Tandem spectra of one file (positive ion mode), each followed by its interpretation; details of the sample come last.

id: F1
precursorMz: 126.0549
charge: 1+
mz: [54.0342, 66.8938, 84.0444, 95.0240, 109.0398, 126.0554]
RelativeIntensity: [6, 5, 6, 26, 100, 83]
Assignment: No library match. Formula: undetermined. Small ions: 95.0240 C4H3N2O+, 84.0444 C4H6NO+, 54.0342 C3H4N+. Eluted at 584 s.

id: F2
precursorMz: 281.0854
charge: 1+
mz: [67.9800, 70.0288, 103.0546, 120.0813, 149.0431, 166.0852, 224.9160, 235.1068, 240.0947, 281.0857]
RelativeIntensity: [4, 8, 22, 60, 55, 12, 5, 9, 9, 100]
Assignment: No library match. Formula: undetermined. Small ions: 103.0546 C8H7+, 70.0288 C3H4NO+. Eluted at 590 s.

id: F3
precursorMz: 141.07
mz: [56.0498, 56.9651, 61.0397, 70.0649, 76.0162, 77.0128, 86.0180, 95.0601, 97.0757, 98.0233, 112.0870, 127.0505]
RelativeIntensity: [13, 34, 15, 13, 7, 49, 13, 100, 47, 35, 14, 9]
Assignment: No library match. Formula: undetermined. Eluted at 607 s.

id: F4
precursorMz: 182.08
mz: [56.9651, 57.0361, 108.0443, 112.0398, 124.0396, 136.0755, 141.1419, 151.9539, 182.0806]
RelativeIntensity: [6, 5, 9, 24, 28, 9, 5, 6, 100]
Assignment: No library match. Formula: undetermined. Small ions: 136.0755 C8H10NO+, 124.0396 C6H6NO2+, 108.0443 C6H6NO+. Possible markers: 136.0755 (tyrosine immonium). Eluted at 614 s.

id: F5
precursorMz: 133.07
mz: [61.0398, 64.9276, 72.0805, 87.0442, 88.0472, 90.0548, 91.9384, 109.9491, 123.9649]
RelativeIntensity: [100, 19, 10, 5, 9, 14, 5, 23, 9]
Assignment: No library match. Formula: undetermined. Small ions: 90.0548 C3H8NO2+. Eluted at 627 s.

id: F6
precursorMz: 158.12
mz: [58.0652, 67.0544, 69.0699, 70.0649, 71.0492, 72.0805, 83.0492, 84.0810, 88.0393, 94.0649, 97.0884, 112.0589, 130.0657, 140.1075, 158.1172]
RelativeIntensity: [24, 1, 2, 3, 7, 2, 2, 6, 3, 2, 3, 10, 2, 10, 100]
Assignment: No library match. Formula: undetermined. Small ions: 140.1075 C8H14NO+. Eluted at 628 s.

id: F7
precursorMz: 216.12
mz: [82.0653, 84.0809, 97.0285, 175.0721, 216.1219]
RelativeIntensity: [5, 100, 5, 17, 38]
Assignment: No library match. Formula: undetermined. Eluted at 630 s.

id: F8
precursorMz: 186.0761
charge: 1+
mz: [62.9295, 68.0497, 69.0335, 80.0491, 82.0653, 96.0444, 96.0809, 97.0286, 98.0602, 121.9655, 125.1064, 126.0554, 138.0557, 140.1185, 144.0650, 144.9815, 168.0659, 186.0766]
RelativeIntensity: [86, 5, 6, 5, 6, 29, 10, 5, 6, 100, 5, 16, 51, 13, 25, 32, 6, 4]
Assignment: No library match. Formula: undetermined. Small ions: 126.0554 C6H8NO2+, 96.0809 C6H10N+, 96.0444 C5H6NO+. Eluted at 644 s.

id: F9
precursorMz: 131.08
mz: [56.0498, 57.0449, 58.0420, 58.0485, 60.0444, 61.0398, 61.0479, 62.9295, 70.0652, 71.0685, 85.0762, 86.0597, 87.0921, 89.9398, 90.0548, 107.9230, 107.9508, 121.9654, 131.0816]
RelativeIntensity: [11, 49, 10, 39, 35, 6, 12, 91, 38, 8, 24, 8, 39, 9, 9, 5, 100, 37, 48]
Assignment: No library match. Formula: undetermined. Small ions: 87.0921 C4H11N2+, 70.0652 C4H8N+, 57.0449 C2H5N2+. Possible markers: 70.0652 (proline immonium). Eluted at 644 s.

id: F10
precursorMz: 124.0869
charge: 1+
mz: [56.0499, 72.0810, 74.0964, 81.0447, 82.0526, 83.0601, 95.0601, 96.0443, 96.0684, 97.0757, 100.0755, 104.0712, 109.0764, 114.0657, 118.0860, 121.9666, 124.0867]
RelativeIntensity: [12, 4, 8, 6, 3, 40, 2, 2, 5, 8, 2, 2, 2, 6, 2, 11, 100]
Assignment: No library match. Formula: undetermined. Small ions: 97.0757 C5H9N2+, 83.0601 C4H7N2+, 56.0499 C3H6N+. Eluted at 647 s.

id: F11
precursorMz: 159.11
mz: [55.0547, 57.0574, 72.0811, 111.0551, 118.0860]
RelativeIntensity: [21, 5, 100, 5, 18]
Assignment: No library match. Formula: undetermined. Eluted at 649 s.

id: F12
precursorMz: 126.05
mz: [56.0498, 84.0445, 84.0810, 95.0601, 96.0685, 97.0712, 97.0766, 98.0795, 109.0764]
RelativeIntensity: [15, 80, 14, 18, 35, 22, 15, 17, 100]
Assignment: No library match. Formula: undetermined. Eluted at 654 s.

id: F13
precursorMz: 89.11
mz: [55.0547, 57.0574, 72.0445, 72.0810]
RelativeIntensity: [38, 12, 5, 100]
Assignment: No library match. Formula: undetermined. Eluted at 661 s.

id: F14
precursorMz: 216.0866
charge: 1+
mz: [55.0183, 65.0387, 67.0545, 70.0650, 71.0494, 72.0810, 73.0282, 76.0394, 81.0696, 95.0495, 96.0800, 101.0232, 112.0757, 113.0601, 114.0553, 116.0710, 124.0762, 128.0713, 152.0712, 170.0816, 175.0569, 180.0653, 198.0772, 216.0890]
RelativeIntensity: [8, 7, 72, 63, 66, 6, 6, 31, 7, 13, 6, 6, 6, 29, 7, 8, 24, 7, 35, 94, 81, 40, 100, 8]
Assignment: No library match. Formula: undetermined. Small ions: 170.0816 C8H12NO3+, 71.0494 C4H7O+, 67.0545 C5H7+. Eluted at 674 s.

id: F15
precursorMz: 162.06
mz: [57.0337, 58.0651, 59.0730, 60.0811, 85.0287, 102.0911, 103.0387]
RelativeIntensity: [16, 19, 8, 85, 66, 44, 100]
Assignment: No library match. Formula: undetermined. Small ions: 102.0911 C5H12NO+, 85.0287 C4H5O2+, 60.0811 C3H10N+. Possible markers: 85.0287 (the acylcarnitine marker). Eluted at 675 s.

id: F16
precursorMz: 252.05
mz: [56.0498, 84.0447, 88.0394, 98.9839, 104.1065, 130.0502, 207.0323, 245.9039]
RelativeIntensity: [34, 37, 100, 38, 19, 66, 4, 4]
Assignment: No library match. Formula: undetermined. Small ions: 130.0502 C5H8NO3+, 88.0394 C3H6NO2+, 84.0447 C4H6NO+. Possible markers: 84.0447 (glutamate or glutamine fragment). Eluted at 693 s.

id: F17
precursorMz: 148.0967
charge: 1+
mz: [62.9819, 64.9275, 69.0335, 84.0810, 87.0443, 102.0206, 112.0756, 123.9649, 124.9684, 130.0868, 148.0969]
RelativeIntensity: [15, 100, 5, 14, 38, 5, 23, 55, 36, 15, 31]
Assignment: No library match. Formula: undetermined. Small ions: 87.0443 C4H7O2+, 84.0810 C5H10N+. Eluted at 694 s.

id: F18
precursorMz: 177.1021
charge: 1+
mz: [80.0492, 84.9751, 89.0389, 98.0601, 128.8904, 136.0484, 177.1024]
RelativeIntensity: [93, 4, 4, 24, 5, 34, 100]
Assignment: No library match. Formula: undetermined. Small ions: 98.0601 C5H8NO+, 80.0492 C5H6N+. Eluted at 708 s.

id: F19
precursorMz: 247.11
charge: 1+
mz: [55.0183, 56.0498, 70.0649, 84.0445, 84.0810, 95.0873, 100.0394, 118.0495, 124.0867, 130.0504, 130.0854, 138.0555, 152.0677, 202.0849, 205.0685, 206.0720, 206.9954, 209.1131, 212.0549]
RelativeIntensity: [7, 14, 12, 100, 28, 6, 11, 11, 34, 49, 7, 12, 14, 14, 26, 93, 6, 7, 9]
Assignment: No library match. Formula: undetermined. Small ions: 84.0810 C5H10N+, 84.0445 C4H6NO+, 56.0498 C3H6N+. Possible markers: 84.0810 (lysine or pipecolate immonium), 84.0445 (glutamate or glutamine fragment). Eluted at 715 s.

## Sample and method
Source: Homo sapiens
Acquired on: Q Exactive
Study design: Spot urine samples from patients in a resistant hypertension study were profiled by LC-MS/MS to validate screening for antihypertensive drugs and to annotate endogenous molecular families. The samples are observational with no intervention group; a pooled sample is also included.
Material: urine
Method: pHILIC, Q Exactive, positive mode MS/MS
Extract: chloroform/methanol/water (1:3:1)
Clinical group: resistant hypertension patients
Smoking: Smoker
Data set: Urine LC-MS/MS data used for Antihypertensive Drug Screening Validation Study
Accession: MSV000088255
